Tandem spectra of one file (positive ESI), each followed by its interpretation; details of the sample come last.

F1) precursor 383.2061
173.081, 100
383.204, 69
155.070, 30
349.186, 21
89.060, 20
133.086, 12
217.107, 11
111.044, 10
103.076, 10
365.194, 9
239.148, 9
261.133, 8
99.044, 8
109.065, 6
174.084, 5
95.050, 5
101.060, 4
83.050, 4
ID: Ion formula probably C18H32NaO7+. This scan alone may not settle the call. Estimated probability 0.52. tR 2.5 min.
Peak formulas, by exact mass: 83.050: C5H7O+; 89.060: C4H9O2+; 95.050: C6H7O+; 99.044: C5H7O2+; 101.060: C5H9O2+; 103.076: C5H11O2+; 109.065: C7H9O+; 111.044: C6H7O2+; 133.086: C6H13O3+; 155.070: C8H11O3+; 173.081: C8H13O4+; 217.107: C10H17O5+; 239.148: C10H23O6+; 261.133: C12H21O6+; 365.194: C18H30NaO6+; 383.204: C18H32NaO7+ (precursor)

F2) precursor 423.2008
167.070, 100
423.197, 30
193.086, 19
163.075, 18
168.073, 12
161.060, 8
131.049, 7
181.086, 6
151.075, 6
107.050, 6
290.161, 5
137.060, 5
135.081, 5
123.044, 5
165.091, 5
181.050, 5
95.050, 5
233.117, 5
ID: Tentatively 5,5'-Dimethoxysecoisolariciresinol, COc1cc(CC(CO)C(CO)Cc2cc(OC)c(O)c(OC)c2)cc(OC)c1O (C22H30O8, [M+H]+). Likely class: Dibenzylbutane lignans. Estimated probability 0.53. tR 2.5 min.
Peak formulas, by exact mass: 95.050: C6H7O+; 107.050: C7H7O+; 123.044: C7H7O2+; 131.049: C9H7O+; 137.060: C8H9O2+; 151.075: C9H11O2+; 161.060: C10H9O2+; 163.075: C10H11O2+; 165.091: C10H13O2+; 167.070: C9H11O3+; 181.050: C9H9O4+; 181.086: C10H13O3+; 193.086: C11H13O3+; 233.117: C14H17O3+; 423.197: C22H31O8+ (precursor)
Chance of each structure for C22H30O8 [M+H]+: 0.53 5,5'-Dimethoxysecoisolariciresinol, COc1cc(CC(CO)C(CO)Cc2cc(OC)c(O)c(OC)c2)cc(OC)c1O; 0.04 COc1cc(CC(O)C(O)CC(O)CCc2cc(OC)c(O)c(OC)c2)ccc1O; 0.43 not listed

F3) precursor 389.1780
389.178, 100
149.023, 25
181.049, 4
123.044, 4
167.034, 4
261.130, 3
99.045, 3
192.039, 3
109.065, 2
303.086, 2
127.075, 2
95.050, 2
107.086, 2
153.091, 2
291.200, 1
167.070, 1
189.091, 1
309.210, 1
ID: Ion formula probably C16H30NaO9+. This ion alone may not settle the call. Estimated probability 0.73. tR 2.5 min.
Peak formulas, by exact mass: 95.050: C6H7O+; 99.045: C5H7O2+; 107.086: C8H11+; 109.065: C7H9O+; 123.044: C7H7O2+; 127.075: C7H11O2+; 149.023: C8H5O3+; 153.091: C9H13O2+; 167.034: C8H7O4+; 167.070: C9H11O3+; 181.049: C9H9O4+; 189.091: C12H13O2+; 261.130: C10H22NaO6+; 389.178: C16H30NaO9+ (precursor)

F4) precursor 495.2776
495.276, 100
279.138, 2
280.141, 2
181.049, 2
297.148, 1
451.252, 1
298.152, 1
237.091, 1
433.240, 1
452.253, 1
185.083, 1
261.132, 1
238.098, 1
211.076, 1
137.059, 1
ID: The ion is C21H44NaO11+. This ion alone may not settle the call. tR 2.5 min.

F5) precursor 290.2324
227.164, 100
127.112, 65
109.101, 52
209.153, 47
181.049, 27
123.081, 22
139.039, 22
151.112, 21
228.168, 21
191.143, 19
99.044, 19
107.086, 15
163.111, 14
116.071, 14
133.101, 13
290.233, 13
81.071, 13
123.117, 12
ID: Ion C15H32NO4+, likely [M+NH4]+ of C15H28O4; structure open. Estimated probability 0.85. tR 2.5 min.
Peak formulas, by exact mass: 81.071: C6H9+; 99.044: C5H7O2+; 107.086: C8H11+; 109.101: C8H13+; 123.117: C9H15+; 127.112: C8H15O+; 133.101: C10H13+; 151.112: C10H15O+; 191.143: C13H19O+; 209.153: C13H21O2+; 227.164: C13H23O3+; 290.233: C15H32NO4+ (precursor)

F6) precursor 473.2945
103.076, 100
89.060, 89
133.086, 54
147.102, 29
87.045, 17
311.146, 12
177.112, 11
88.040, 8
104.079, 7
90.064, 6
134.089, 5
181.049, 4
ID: Tentatively COCCOCCOCCOCCOCCOCCOCCOCCOCCOCCO (C21H44O11, [M+H]+). Likely class: Organooxygen compounds. Estimated probability 0.60. tR 2.5 min.
Peak formulas, by exact mass: 87.045: C4H7O2+; 89.060: C4H9O2+; 103.076: C5H11O2+; 133.086: C6H13O3+; 147.102: C7H15O3+; 177.112: C8H17O4+; 181.049: C9H9O4+
Chance of each structure for C21H44O11 [M+H]+: 0.60 COCCOCCOCCOCCOCCOCCOCCOCCOCCOCCO; 0.40 not listed

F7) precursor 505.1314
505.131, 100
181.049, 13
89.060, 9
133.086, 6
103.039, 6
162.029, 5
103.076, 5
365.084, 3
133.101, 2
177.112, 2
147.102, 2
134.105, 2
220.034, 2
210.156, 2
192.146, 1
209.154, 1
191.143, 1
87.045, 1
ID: [M+Na]+ of C22H26O12; a weak lead is COc1cc(OC2OC(COC(=O)c3cc(OC)c(O)c(OC)c3)C(O)C(O)C2O)ccc1O or something close to it. Likely class: Tannins. Estimated probability 0.51. tR 2.5 min.
Peak formulas, by exact mass: 87.045: C4H7O2+; 89.060: C4H9O2+; 103.039: C4H7O3+; 103.076: C5H11O2+; 133.086: C6H13O3+; 133.101: C10H13+; 147.102: C7H15O3+; 162.029: C7H7NaO3+•; 177.112: C8H17O4+; 181.049: C9H9O4+; 191.143: C13H19O+; 209.154: C13H21O2+; 220.034: C9H9NaO5+•; 365.084: C15H18NaO9+; 505.131: C22H26NaO12+ (precursor)
Chance of each structure for C22H26O12 [M+Na]+: 0.07 4-Hydroxy-2-methoxyphenol 1-O-(6-O-syringoyl)glucoside, COc1cc(O)ccc1OC1OC(COC(=O)c2cc(OC)c(O)c(OC)c2)C(O)C(O)C1O; 0.06 COc1cc(OC2OC(COC(=O)c3cc(OC)c(O)c(OC)c3)C(O)C(O)C2O)ccc1O; 0.87 not listed

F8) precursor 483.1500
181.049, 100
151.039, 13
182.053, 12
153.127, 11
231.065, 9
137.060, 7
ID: [M+H]+ of C22H26O12; a weak lead is 4-Hydroxy-2-methoxyphenol 1-O-(6-O-syringoyl)glucoside, COc1cc(O)ccc1OC1OC(COC(=O)c2cc(OC)c(O)c(OC)c2)C(O)C(O)C1O or something close to it. Likely class: Tannins. Estimated probability 0.51. tR 2.5 min.
Peak formulas, by exact mass: 137.060: C8H9O2+; 151.039: C8H7O3+; 153.127: C10H17O+; 181.049: C9H9O4+; 231.065: C13H11O4+
Chance of each structure for C22H26O12 [M+H]+: 0.13 COc1cc(OC2OC(COC(=O)c3cc(OC)c(O)c(OC)c3)C(O)C(O)C2O)ccc1O; 0.07 4-Hydroxy-2-methoxyphenol 1-O-(6-O-syringoyl)glucoside, COc1cc(O)ccc1OC1OC(COC(=O)c2cc(OC)c(O)c(OC)c2)C(O)C(O)C1O; 0.80 not listed

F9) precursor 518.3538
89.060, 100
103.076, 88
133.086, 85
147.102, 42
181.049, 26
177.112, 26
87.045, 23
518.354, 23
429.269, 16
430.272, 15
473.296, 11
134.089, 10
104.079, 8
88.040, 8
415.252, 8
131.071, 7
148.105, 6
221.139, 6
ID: Ion C23H52NO11+, likely [M+NH4]+ of C23H48O11; structure open. This scan alone may not settle the call. Estimated probability 0.73. tR 2.5 min.
Peak formulas, by exact mass: 87.045: C4H7O2+; 89.060: C4H9O2+; 103.076: C5H11O2+; 131.071: C6H11O3+; 133.086: C6H13O3+; 147.102: C7H15O3+; 177.112: C8H17O4+; 181.049: C9H9O4+; 221.139: C10H21O5+; 415.252: C18H39O10+; 429.269: C19H41O10+; 473.296: C21H45O11+; 518.354: C23H52NO11+ (precursor)

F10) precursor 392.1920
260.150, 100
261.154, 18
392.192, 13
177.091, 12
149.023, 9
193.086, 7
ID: Likely magnesium adduct ion: MgC16H33N2O5Cl+. Estimated probability 0.54. tR 2.6 min.

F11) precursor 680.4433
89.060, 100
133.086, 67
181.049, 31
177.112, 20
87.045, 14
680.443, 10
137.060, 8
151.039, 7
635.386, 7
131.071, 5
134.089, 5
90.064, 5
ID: [M+NH4]+ of C30H62O15; a weak lead is OCCOCCOCCOCCOCCOCCOCCCCOCCOCCOCCOCCOCCOCCOCCO or something close to it. Likely class: Organooxygen compounds. Estimated probability 0.52. tR 2.6 min.
Peak formulas, by exact mass: 87.045: C4H7O2+; 89.060: C4H9O2+; 131.071: C6H11O3+; 133.086: C6H13O3+; 137.060: C8H9O2+; 151.039: C8H7O3+; 177.112: C8H17O4+; 181.049: C9H9O4+; 635.386: C28H59O15+; 680.443: C30H66NO15+ (precursor)
Chance of each structure for C30H62O15 [M+NH4]+: 0.30 CCOCCOCCOCCOCCOCCOCCOCCOCCOCCOCCOCCOCCOCCOCCO; 0.17 OCCOCCOCCOCCOCCOCCOCCCCOCCOCCOCCOCCOCCOCCOCCO; 0.53 not listed

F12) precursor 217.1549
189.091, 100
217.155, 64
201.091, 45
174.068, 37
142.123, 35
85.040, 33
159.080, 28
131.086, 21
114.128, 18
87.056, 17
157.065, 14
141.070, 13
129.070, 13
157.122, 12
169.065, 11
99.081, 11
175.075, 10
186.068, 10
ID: Ion formula probably C10H21N2O3+. This scan alone may not settle the call. Some main peaks are unassigned, so the spectrum may be mixed. tR 2.6 min.

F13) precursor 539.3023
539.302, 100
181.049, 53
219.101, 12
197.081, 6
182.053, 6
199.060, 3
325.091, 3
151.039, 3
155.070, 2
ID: Tentatively COCCOCCOCCOCCOCCOCCOCCOCCOCCOCCOCCO (C23H48O12, [M+Na]+). Likely class: Organooxygen compounds. This ion alone may not settle the call. Estimated probability 0.64. tR 2.6 min.
Peak formulas, by exact mass: 151.039: C8H7O3+; 155.070: C8H11O3+; 181.049: C9H9O4+; 197.081: C10H13O4+; 199.060: C9H11O5+; 219.101: C13H15O3+; 539.302: C23H48NaO12+ (precursor)

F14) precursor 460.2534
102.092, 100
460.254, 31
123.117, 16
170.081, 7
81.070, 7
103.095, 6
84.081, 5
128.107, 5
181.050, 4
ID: Ion formula probably C22H38NO9+. This scan alone may not settle the call. Estimated probability 0.73. tR 2.6 min.
Peak formulas, by exact mass: 81.070: C6H9+; 84.081: C5H10N+; 102.092: C5H12NO+; 123.117: C9H15+; 128.107: C7H14NO+; 170.081: C8H12NO3+; 181.050: C9H9O4+; 460.254: C22H38NO9+ (precursor)
Chance of each structure for C22H37NO9 [M+H]+: 0.11 COC(=O)CCC(=O)OCCOC(=O)CCC(=O)OCCN1C(C)(C)CC(O)CC1(C)C (in silico); 0.89 not listed

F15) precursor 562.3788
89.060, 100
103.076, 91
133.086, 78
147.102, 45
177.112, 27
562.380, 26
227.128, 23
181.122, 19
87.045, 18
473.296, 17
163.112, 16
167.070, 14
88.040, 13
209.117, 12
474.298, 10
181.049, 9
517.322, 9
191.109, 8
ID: Ion formula probably C25H56NO12+. Estimated probability 0.62. tR 2.6 min.
Peak formulas, by exact mass: 87.045: C4H7O2+; 89.060: C4H9O2+; 103.076: C5H11O2+; 133.086: C6H13O3+; 147.102: C7H15O3+; 163.112: C11H15O+; 167.070: C9H11O3+; 177.112: C8H17O4+; 181.049: C9H9O4+; 181.122: C11H17O2+; 209.117: C12H17O3+; 227.128: C12H19O4+; 473.296: C21H45O11+; 517.322: C23H49O12+; 562.380: C25H56NO12+ (precursor)

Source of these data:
Listed for the study as a whole: Homo sapiens, environmental samples
Instrument: Orbitrap (Q-Exactive)
Preparation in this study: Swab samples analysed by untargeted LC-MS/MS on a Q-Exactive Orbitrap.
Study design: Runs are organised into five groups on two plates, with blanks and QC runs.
Material: swab
Repository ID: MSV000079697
